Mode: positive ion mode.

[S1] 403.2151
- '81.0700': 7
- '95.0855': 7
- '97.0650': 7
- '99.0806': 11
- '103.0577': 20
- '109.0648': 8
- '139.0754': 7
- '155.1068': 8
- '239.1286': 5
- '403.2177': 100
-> Small ions: 155.1068 C9H15O2+, 109.0648 C7H9O+, 99.0806 C6H11O+, 97.0650 C6H9O+, 95.0855 C7H11+, 81.0700 C6H9+. Candidate ion formulas, none certain: C20H35O6S+ 0.28. RT 4.4 min.

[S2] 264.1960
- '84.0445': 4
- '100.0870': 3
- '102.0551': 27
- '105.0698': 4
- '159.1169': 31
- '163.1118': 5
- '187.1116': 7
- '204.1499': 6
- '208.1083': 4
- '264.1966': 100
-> Ion C16H26NO2+, likely [M+H]+ of C16H25NO2; structure open. RT 5.1 min.
Annotated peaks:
- 264.1966: C16H26NO2+ (precursor)
- 187.1116: C13H15O+ (C3H11NO lost)
- 163.1118: C11H15O+ (C5H11NO lost)
- 159.1169: C12H15+ (C4H11NO2 lost)
- 105.0698: C8H9+ (C8H17NO2 lost)
- 102.0551: C4H8NO2+ (C12H18 lost)
- 84.0445: C4H6NO+ (C12H20O lost)

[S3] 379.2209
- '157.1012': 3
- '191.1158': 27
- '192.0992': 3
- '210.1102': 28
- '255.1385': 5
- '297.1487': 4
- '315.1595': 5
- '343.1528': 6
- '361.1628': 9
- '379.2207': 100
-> Ion C18H32N2NaO5+, likely [M+Na]+ of C18H32N2O5; structure open. This ion alone may not settle the call. RT 6.5 min.
Annotated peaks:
- 379.2207: C18H32N2NaO5+ (precursor)
- 255.1385: C17H19O2+ (CH13N2NaO3 lost)
- 210.1102: C9H17NNaO3+ (C9H15NO2 lost)
- 192.0992: C9H15NNaO2+ (C9H17NO3 lost)
- 191.1158: C9H16N2NaO+ (C9H16O4 lost)
- 157.1012: C12H13+

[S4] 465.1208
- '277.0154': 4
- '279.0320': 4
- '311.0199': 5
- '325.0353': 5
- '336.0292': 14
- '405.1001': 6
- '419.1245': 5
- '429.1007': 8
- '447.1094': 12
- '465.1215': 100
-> Neutral losses: H2O to 447.1094, 2 H2O to 429.1007, C2H4O2 to 405.1001. RT 6.9 min.

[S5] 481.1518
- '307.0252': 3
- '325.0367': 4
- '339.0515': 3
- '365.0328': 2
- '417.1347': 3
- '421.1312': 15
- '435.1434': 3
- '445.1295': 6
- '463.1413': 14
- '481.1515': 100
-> Neutral losses: H2O to 463.1413, 2 H2O to 445.1295, C2H4O2 to 421.1312, CH2O2 + H2O to 417.1347. Candidate ion formulas, none certain: C27H21N4O5+ 0.30. RT 7.5 min.

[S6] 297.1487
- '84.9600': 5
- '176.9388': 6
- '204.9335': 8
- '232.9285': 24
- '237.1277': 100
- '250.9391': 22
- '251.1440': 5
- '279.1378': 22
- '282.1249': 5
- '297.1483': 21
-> Ion C19H21O3+, likely [M+H]+ of C19H20O3; structure open. RT 8.1 min.
Annotated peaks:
- 297.1483: C19H21O3+ (precursor)
- 279.1378: C19H19O2+ (H2O lost)
- 251.1440: C18H19O+ (CH2O2 lost)
- 237.1277: C17H17O+ (C2H4O2 lost)

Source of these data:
Source given for the study: environmental samples
MS platform: Q Exactive
This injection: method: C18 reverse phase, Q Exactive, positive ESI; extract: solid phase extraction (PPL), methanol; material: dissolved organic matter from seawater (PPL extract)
Data set: Lab ETNP 2017 and 2018
Keywords: DOM, marine metabolomes
